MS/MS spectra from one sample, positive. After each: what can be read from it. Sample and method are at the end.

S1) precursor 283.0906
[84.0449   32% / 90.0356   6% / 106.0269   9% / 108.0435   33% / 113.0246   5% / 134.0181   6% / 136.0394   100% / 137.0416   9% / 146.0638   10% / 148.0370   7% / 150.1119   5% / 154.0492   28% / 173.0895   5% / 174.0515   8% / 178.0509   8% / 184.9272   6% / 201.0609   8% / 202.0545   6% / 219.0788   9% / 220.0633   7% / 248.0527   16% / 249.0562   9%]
Tentatively NC(CCC(=O)Nc1ccc(O)c(C(=O)O)c1)C(=O)O (C12H14N2O6, [M+H]+). Class: Carboxylic acids and derivatives. RT 86 s.
Structure candidates for C12H14N2O6 [M+H]+, most likely first: 0.50 NC(CCC(=O)Nc1ccc(O)c(C(=O)O)c1)C(=O)O; 0.04 Nc1ccc(O)c(C(=O)O)c1C(=O)CCC(N)C(=O)O; 0.46 other
Peak formulas, by exact mass: m/z 84.0449 C4H6NO+ loss of C8H9NO5; m/z 106.0269 C6H4NO+ loss of C6H11NO5; m/z 108.0435 C6H6NO+ loss of C6H9NO5; m/z 136.0394 C7H6NO2+ loss of C5H9NO4; m/z 154.0492 C7H8NO3+ loss of C5H7NO3; m/z 248.0527 C12H10NO5+ loss of H2O + NH3

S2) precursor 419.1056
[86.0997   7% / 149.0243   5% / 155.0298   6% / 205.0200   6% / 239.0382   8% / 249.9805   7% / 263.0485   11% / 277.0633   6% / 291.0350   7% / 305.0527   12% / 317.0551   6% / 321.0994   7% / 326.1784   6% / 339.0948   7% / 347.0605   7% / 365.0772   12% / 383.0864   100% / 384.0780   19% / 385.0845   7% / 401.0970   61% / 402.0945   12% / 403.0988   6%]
Tentative composition C19H19N2O9+. RT 87 s.
Peak formulas, by exact mass: m/z 155.0298 C2H7N2O6+; m/z 239.0382 C7H11O9+ loss of C12H8N2; m/z 263.0485 C8H11N2O8+ loss of C11H8O; m/z 277.0633 C9H13N2O8+ loss of C10H6O; m/z 305.0527 C17H9N2O4+ loss of C2H10O5; m/z 339.0948 C18H15N2O5+ loss of CH4O4; m/z 365.0772 C19H13N2O6+ loss of 3 H2O; m/z 383.0864 C19H15N2O7+ loss of 2 H2O; m/z 401.0970 C19H17N2O8+ loss of H2O

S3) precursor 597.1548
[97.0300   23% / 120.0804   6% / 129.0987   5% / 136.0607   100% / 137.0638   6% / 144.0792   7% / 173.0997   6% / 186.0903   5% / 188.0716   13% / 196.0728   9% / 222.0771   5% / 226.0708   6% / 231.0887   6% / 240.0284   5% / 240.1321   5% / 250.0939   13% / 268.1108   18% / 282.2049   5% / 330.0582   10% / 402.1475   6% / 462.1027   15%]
Tentative composition C20H26N10O10P+. RT 158 s.
Structure candidates for C20H25N10O10P [M+H]+, most likely first: 0.29 Nc1ncnc2c1ncn2C1OC(COP(=O)(O)OC2C(CO)OC(n3cnc4c(N)ncnc43)C2O)C(O)C1O; 0.10 Nc1ncnc2c1ncn2C1OC(COP(=O)(O)OC2C(O)C(CO)OC2n2cnc3c(N)ncnc32)C(O)C1O; 0.04 Nc1ncnc2c1ncn2C1OC(COP(=O)(O)OCC2OC(n3cnc4c(N)ncnc43)C(O)C2O)C(O)C1O; 0.57 other
Peak formulas, by exact mass: m/z 120.0804 C8H10N+; m/z 144.0792 C10H10N+

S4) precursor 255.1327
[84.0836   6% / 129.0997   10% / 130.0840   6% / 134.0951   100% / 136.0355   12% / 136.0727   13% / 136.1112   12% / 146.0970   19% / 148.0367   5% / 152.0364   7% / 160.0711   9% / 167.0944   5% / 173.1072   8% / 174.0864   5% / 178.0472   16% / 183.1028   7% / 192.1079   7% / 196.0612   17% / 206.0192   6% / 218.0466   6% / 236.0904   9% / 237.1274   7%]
Tentative composition C12H19N2O4+. RT 162 s.
Peak formulas, by exact mass: m/z 134.0951 C9H12N+ loss of C3H7NO4; m/z 136.1112 C9H14N+ loss of C3H5NO4; m/z 146.0970 C10H12N+ loss of C2H7NO4; m/z 173.1072 C11H13N2+ loss of CH6O4

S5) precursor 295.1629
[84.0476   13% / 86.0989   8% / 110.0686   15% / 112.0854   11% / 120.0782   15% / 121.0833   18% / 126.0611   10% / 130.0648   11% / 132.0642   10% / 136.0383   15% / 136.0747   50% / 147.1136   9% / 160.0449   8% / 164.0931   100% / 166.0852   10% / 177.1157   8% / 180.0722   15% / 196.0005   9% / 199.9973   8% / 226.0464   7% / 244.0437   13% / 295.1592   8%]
By mass alone: 132.0642 C5H10NO3+, 130.0648 C9H8N+. RT 166 s.

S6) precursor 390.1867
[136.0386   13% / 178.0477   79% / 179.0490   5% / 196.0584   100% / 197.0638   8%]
No confident match or formula. RT 168 s.

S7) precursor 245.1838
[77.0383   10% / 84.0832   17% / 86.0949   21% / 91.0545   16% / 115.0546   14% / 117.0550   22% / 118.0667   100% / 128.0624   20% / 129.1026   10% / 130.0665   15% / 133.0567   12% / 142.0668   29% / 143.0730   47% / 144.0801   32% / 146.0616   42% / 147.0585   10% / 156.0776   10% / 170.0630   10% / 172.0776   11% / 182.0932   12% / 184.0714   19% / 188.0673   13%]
By mass alone: 86.0949 C5H12N+. RT 173 s.

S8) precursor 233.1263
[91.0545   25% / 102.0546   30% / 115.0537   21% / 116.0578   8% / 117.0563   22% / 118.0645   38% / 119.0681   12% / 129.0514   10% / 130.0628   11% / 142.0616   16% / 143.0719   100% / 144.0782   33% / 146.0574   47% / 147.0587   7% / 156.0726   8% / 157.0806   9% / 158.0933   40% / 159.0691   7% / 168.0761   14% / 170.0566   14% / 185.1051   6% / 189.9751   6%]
Precursor loses C2H5NO2 to 158.0933. By mass alone: 118.0645 C8H8N+, 115.0537 C9H7+, 102.0546 C4H8NO2+, 91.0545 C7H7+. Often a marker: 91.0545 (benzyl or tropylium); isomers are possible. RT 173 s.

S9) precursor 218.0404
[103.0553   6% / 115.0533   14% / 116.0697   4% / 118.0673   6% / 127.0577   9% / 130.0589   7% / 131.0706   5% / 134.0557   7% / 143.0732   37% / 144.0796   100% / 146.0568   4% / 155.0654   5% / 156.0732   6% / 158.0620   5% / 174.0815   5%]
Composition C9H9NNaO4+; not identified further. This ion alone may not settle the call. Some main peaks are unassigned, so the spectrum may be mixed. RT 177 s.

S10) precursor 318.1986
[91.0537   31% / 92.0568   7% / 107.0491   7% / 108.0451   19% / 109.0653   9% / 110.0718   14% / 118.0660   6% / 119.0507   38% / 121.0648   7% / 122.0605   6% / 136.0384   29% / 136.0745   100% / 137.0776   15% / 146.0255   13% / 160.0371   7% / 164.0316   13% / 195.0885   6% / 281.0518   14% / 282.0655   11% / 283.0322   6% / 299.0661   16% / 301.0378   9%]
By mass alone: 109.0653 C7H9O+, 91.0537 C7H7+. Often a marker: 91.0537 (benzyl or tropylium); isomers are possible. RT 185 s.

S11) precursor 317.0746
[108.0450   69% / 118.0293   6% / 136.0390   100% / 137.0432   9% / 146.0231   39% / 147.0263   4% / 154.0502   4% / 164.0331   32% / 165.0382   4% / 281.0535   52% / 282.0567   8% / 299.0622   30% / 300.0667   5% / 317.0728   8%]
Precursor loses H2O to 299.0622, 2 H2O to 281.0535. Candidate ion formulas, none certain: C15H13N2O6+ 0.85. Top candidate: [M+H]+ of C15H12N2O6. Under C15H13N2O6+: fragments: 299.0622 C15H11N2O5+, 281.0535 C15H9N2O4+, 164.0331 C8H6NO3+, 154.0502 C7H8NO3+, 136.0390 C7H6NO2+, 118.0293 C7H4NO+, 108.0450 C6H6NO+. RT 191 s.

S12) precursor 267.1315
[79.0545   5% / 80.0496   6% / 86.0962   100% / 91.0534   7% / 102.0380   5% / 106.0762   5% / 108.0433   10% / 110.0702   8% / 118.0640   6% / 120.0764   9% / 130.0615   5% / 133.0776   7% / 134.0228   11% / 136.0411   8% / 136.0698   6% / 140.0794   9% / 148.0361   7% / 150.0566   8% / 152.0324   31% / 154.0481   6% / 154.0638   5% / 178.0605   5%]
Candidate ion formulas, none certain: C13H19N2O4+ 0.75. Top candidate: [M+H]+ of C13H18N2O4. Under C13H19N2O4+: fragment formulas: 154.0638 C11H8N+, 154.0481 C7H8NO3+, 152.0324 C7H6NO3+, 134.0228 C7H4NO2+, 118.0640 C8H8N+, 108.0433 C6H6NO+, 91.0534 C7H7+, 86.0962 C5H12N+, 80.0496 C5H6N+, 79.0545 C6H7+. RT 196 s.

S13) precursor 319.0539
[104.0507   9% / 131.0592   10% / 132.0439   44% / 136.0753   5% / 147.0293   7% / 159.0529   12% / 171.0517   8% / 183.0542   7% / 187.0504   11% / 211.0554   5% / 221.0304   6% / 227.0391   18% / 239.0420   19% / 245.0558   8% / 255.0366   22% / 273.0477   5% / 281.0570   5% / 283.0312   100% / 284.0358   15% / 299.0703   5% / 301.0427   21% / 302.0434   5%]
Precursor loses H2O to 301.0427, 2 H2O to 283.0312, CH2O2 + H2O to 255.0366. RT 197 s.

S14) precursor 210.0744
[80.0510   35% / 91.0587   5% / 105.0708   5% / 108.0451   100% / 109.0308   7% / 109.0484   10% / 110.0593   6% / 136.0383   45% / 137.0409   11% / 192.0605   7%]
Tentatively 2-hydroxy-5-(propanoylamino)benzoic acid, CCC(=O)Nc1ccc(O)c(C(=O)O)c1 (C10H11NO4, [M+H]+). Class: Benzene and substituted derivatives. RT 202 s.
Structure candidates for C10H11NO4 [M+H]+, most likely first: 0.59 2-hydroxy-5-(propanoylamino)benzoic acid, CCC(=O)Nc1ccc(O)c(C(=O)O)c1; 0.41 other
Peak formulas, by exact mass: m/z 105.0708 C8H9+ loss of C2H3NO4; m/z 108.0451 C6H6NO+ loss of C4H6O3; m/z 110.0593 C6H8NO+ loss of C4H4O3; m/z 136.0383 C7H6NO2+ loss of C3H6O2

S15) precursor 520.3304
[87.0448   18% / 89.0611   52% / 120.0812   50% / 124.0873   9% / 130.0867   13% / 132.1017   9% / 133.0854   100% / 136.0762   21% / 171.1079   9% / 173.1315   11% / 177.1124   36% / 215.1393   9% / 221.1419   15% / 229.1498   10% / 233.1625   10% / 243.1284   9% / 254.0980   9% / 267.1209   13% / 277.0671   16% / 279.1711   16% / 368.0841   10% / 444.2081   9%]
Tentative composition C22H50NO12+. RT 205 s.
Peak formulas, by exact mass: m/z 87.0448 C4H7O2+; m/z 133.0854 C6H13O3+; m/z 173.1315 C13H17+; m/z 177.1124 C8H17O4+; m/z 267.1209 C14H19O5+; m/z 279.1711 C20H23O+

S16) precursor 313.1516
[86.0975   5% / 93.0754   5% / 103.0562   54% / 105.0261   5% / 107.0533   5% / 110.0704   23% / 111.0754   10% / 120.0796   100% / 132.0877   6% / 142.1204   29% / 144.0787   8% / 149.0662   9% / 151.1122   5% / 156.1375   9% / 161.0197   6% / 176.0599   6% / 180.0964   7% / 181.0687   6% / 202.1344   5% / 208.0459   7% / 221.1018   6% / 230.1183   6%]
Ion C18H21N2O3+, likely [M+H]+ of C18H20N2O3; structure open. RT 216 s.

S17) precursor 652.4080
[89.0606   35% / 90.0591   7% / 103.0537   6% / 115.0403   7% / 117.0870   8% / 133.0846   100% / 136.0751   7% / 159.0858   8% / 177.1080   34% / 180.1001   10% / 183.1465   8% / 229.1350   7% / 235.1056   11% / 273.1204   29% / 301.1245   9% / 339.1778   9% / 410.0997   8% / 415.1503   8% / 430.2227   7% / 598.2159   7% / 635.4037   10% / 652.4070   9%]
Tentative composition C28H62NO15+. RT 218 s.
Peak formulas, by exact mass: m/z 89.0606 C4H9O2+; m/z 103.0537 C8H7+; m/z 133.0846 C6H13O3+; m/z 180.1001 C10H14NO2+; m/z 301.1245 C14H21O7+; m/z 339.1778 C18H27O6+; m/z 652.4070 precursor

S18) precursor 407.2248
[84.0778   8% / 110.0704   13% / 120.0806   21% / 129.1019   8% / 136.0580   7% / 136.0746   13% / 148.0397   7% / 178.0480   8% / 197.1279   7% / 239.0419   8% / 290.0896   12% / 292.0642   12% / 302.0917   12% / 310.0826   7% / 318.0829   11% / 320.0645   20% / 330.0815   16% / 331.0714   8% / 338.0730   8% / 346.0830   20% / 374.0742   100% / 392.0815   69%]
By mass alone: 120.0806 C8H10N+. Often a marker: 120.0806 (phenylalanine immonium); isomers are possible. RT 218 s.

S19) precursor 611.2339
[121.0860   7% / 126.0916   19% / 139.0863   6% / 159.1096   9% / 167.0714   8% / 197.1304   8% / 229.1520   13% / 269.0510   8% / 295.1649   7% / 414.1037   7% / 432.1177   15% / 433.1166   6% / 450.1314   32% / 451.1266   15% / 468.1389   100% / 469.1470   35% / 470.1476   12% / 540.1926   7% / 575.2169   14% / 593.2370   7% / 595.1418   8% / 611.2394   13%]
Precursor loses 2 H2O to 575.2169. By mass alone: 126.0916 C7H12NO+. RT 221 s.

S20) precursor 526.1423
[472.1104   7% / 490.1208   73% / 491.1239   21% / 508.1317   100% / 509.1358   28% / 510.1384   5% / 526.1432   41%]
Precursor loses H2O to 508.1317, 2 H2O to 490.1208. Candidate ion formulas, none certain: C19H28NO16+ 0.71. Under C19H28NO16+: assigned ions: 508.1317 C19H26NO15+, 490.1208 C19H24NO14+, 472.1104 C19H22NO13+. RT 223 s.

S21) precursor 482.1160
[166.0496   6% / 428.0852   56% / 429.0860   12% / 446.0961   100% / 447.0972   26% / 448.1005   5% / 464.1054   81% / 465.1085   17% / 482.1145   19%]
Precursor loses H2O to 464.1054, 2 H2O to 446.0961, 3 H2O to 428.0852. RT 224 s.

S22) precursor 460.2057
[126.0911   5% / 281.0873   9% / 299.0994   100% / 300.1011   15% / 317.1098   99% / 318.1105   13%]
Tentative composition C23H30N3O7+. RT 226 s.
Peak formulas, by exact mass: m/z 126.0911 C7H12NO+; m/z 299.0994 C16H15N2O4+ loss of C7H15NO3; m/z 317.1098 C16H17N2O5+ loss of C7H13NO2

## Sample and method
Acquired on: maXis
Study design: Fecal sample LC-MS/MS data from patients with varying inflammatory bowel disease severity.
Run type: blank
Study: IBD Severity
